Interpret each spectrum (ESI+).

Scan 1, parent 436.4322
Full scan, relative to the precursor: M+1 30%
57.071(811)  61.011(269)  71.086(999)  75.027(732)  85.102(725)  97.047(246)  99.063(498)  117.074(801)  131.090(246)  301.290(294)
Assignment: By mass alone: 85.102 C6H13+, 71.086 C5H11+. Retention 16.4 min. Energy setting: 30.

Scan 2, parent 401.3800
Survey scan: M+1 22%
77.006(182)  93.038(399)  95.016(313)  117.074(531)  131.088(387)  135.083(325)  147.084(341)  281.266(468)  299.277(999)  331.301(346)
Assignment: Unassigned. Retention 16.4 min. Energy setting: 30.

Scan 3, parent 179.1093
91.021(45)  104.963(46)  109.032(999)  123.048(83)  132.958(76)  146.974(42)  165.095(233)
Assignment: Tentative formulas, best first: C8H19O2S+ 0.81. Top candidate: [M+H]+ of C8H18O2S. If C8H19O2S+: fragment formulas: 165.095 C7H17O2S+, 123.048 C4H11O2S+, 109.032 C3H9O2S+, 91.021 C3H7OS+. Retention 16.4 min. Energy setting: 30.

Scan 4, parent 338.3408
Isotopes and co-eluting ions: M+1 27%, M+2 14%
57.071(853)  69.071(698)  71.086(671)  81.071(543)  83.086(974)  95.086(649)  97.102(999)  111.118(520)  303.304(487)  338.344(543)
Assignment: C22H44NO+; most likely C22H43NO as [M+H]+. No structure assigned. Retention 16.4 min. Energy setting: 30.
Peak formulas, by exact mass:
- 57.071 C4H9+
- 69.071 C5H9+
- 71.086 C5H11+
- 81.071 C6H9+
- 83.086 C6H11+
- 95.086 C7H11+
- 97.102 C7H13+
- 111.118 C8H15+
- 338.344 C22H44NO+ (precursor)

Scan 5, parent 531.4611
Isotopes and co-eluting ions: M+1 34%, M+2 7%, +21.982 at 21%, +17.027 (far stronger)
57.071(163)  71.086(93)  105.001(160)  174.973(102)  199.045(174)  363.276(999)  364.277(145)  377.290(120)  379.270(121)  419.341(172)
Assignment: Tentative formulas, best first: C31H63O6+ 0.56. Top candidate: [M+H]+ of C31H62O6. If C31H63O6+: peaks explained: 377.290 C20H41O6+, 363.276 C19H39O6+, 71.086 C5H11+, 57.071 C4H9+. Retention 16.4 min. Energy setting: 30.

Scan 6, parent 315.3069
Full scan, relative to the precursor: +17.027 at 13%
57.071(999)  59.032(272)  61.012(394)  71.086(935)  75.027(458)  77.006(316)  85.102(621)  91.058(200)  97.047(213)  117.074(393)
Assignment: By mass alone: 85.102 C6H13+, 71.086 C5H11+. Retention 16.4 min. Energy setting: 30.

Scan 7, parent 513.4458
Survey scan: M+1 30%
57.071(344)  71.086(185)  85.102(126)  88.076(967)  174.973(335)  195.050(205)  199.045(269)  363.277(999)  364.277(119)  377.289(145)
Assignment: By mass alone: 88.076 C4H10NO+, 85.102 C6H13+, 71.086 C5H11+. Retention 16.5 min. Energy setting: 30.

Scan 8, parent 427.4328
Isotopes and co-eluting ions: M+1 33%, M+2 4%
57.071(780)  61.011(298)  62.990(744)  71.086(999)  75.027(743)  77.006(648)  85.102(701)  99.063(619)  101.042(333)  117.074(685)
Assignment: By mass alone: 85.102 C6H13+, 71.086 C5H11+. Retention 16.5 min. Energy setting: 30.

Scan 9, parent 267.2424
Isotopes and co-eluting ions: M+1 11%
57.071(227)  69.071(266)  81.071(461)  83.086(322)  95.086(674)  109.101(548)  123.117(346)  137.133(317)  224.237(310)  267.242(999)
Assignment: Losses from the precursor: HNCO to 224.237. By mass alone: 137.133 C10H17+, 109.101 C8H13+, 95.086 C7H11+, 83.086 C6H11+, 69.071 C5H9+. Retention 16.5 min. Energy setting: 30.

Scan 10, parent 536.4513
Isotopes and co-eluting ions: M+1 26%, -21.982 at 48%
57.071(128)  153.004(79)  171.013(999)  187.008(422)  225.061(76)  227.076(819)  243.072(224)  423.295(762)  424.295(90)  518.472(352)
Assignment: Unassigned. Retention 16.5 min. Energy setting: 30.

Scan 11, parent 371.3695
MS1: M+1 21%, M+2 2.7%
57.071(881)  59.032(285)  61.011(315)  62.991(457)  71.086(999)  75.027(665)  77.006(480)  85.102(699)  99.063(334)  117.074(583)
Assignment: By mass alone: 85.102 C6H13+, 71.086 C5H11+. Retention 16.5 min. Energy setting: 30.

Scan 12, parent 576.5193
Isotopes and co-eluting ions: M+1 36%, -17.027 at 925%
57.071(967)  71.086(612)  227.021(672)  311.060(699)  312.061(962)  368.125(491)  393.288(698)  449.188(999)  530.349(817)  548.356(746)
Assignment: By mass alone: 71.086 C5H11+. Retention 16.5 min. Energy setting: 30.

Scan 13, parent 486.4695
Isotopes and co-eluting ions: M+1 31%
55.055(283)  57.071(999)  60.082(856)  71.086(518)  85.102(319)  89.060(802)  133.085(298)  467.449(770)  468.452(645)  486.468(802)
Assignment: By mass alone: 89.060 C4H9O2+, 85.102 C6H13+, 71.086 C5H11+. Commonly read as 89.060 (polyethylene glycol unit), though other structures fit. Retention 16.5 min. Energy setting: 30.

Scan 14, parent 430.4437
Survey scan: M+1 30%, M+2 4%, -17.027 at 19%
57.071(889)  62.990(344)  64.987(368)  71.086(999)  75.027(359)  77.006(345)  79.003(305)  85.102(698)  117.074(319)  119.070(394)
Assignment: By mass alone: 119.070 C5H11O3+, 85.102 C6H13+, 71.086 C5H11+. Retention 16.5 min. Energy setting: 30.

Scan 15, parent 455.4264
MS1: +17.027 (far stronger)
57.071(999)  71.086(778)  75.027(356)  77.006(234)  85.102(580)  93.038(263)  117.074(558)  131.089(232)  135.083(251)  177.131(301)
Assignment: By mass alone: 85.102 C6H13+, 71.086 C5H11+. Retention 16.5 min. Energy setting: 30.

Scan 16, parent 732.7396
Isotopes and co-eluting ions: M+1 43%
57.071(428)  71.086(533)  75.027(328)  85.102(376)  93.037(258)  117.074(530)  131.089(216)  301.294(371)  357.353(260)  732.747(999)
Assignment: By mass alone: 85.102 C6H13+, 71.086 C5H11+. Retention 16.5 min. Energy setting: 30.

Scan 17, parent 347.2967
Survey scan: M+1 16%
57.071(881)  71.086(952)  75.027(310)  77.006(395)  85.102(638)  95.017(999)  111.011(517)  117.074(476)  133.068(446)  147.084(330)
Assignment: Ion formula probably C23H39O2+. Much of the strong signal is not assigned to this ion. Retention 16.5 min. Energy setting: 30.

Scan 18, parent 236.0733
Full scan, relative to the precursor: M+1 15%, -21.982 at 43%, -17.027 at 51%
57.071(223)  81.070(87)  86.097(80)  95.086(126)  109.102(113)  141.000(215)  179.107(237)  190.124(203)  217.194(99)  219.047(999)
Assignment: Ion formula probably C12H14NO2S+. Retention 16.5 min. Energy setting: 30.

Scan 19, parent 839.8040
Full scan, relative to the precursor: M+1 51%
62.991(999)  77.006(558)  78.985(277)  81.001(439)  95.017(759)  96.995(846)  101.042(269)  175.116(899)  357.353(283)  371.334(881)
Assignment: Unassigned. Retention 16.5 min. Energy setting: 30.

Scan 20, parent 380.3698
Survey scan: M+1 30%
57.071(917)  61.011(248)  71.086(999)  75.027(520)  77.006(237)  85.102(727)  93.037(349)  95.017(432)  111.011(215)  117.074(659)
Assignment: By mass alone: 85.102 C6H13+, 71.086 C5H11+. Retention 16.5 min. Energy setting: 30.

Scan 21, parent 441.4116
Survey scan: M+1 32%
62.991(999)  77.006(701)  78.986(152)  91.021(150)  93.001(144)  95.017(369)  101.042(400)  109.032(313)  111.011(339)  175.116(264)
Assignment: Ion formula probably C27H54NO3+. What was isolated is the M+1 isotope of that ion. Retention 16.5 min. Energy setting: 30.

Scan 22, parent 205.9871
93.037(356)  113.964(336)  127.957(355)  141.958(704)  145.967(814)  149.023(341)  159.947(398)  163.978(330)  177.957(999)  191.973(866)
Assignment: Likely inorganic or metal-containing ion. Retention 16.5 min. Energy setting: 30.

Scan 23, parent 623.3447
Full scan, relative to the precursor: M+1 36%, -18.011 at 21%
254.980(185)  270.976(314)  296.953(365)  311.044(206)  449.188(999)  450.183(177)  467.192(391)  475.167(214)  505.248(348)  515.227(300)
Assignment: Not annotated. Retention 16.5 min. Energy setting: 30.

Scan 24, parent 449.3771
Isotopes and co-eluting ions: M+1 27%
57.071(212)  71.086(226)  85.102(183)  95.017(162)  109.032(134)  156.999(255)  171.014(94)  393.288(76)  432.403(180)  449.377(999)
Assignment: By mass alone: 85.102 C6H13+, 71.086 C5H11+. Retention 16.5 min. Energy setting: 30.

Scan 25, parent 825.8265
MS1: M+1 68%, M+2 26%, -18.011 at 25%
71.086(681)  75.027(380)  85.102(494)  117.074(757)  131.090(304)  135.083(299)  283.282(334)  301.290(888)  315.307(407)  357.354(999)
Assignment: By mass alone: 85.102 C6H13+, 71.086 C5H11+. Retention 16.5 min. Energy setting: 30.

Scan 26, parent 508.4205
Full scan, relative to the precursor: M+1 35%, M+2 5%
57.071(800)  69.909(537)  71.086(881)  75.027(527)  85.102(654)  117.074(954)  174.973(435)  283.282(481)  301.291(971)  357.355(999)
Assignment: By mass alone: 85.102 C6H13+, 71.086 C5H11+, 57.071 C4H9+. Retention 16.6 min. Energy setting: 30.

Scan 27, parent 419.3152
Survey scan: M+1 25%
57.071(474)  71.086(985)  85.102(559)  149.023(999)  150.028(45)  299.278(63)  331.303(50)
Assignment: Tentative formulas, best first: C26H43O4+ 0.91. If C26H43O4+: fragment formulas: 149.023 C8H5O3+, 85.102 C6H13+, 71.086 C5H11+, 57.071 C4H9+. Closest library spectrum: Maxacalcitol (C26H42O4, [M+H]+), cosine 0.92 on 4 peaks; too weak to name it. Retention 16.6 min. Energy setting: 30.

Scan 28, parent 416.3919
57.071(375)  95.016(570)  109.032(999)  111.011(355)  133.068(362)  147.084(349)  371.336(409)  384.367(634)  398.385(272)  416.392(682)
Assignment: Losses from the precursor: H2O to 398.385, CH4O to 384.367, C2H7N to 371.336. Retention 16.6 min. Energy setting: 30.

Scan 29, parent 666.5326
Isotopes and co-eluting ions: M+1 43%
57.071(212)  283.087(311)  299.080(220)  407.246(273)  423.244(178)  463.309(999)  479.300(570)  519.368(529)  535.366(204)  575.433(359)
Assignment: No annotation. Retention 16.6 min. Energy setting: 30.

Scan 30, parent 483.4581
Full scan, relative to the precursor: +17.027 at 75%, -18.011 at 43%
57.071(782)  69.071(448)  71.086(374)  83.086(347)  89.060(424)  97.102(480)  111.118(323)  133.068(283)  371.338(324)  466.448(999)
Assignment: By mass alone: 111.118 C8H15+, 97.102 C7H13+, 89.060 C4H9O2+, 83.086 C6H11+, 71.086 C5H11+. Commonly read as 89.060 (polyethylene glycol unit), though other structures fit. Retention 16.6 min. Energy setting: 30.

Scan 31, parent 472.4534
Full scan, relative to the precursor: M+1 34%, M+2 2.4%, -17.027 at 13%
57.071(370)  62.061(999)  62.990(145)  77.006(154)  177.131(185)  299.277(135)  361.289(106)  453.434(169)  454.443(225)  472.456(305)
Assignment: Unknown. Retention 16.6 min. Energy setting: 30.

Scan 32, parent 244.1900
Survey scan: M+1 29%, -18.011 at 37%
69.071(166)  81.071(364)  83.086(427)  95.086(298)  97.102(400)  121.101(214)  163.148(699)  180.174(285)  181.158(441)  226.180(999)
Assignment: C13H26NO3+; most likely C13H25NO3 as [M+H]+. No structure assigned. Retention 16.6 min. Energy setting: 30.
Peak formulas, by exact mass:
- 69.071 C5H9+
- 81.071 C6H9+
- 83.086 C6H11+
- 95.086 C7H11+
- 97.102 C7H13+
- 121.101 C9H13+
- 163.148 C12H19+ (CH7NO3 lost)
- 180.174 C12H22N+ (CH2O2 + H2O lost)
Ranked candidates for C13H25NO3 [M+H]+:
- 13-amino-13-oxotridecanoic acid, NC(=O)CCCCCCCCCCCC(=O)O (in silico), p=21%
- something else, p=79%

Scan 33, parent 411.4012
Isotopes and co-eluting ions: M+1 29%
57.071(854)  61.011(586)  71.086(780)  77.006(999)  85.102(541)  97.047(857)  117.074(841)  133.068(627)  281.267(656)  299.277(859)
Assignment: By mass alone: 85.102 C6H13+. Retention 16.6 min. Energy setting: 30.

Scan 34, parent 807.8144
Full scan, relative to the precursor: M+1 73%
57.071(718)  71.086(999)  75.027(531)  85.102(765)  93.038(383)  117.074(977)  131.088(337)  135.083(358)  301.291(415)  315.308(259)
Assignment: By mass alone: 85.102 C6H13+. Retention 16.6 min. Energy setting: 30.

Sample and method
Species: Homo sapiens
MS platform: Agilent 6545 QTOF
Sample metadata: strain: MDA-MB-231; extract: 80% methanol; material: breast cancer cells; genotype: control (empty vector); chromatography: Reversed phase; Agilent InfityLab Poroshell 120 SB-C18 (100 x 2.1mm, 2.7um)
Title: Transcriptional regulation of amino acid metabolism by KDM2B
